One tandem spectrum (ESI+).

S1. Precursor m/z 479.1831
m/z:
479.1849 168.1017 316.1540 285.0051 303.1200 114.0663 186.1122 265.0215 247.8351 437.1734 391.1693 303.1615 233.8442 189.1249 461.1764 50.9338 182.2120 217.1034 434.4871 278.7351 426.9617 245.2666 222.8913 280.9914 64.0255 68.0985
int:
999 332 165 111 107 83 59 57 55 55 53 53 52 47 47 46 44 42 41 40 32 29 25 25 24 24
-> Precursor loses C2H2O to 437.1734. Fragments with one fitting formula: 114.0663 C4H8N3O+. No formula scored well. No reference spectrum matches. Collision energy 20.

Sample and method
Organism listed for the study: Homo sapiens
Study: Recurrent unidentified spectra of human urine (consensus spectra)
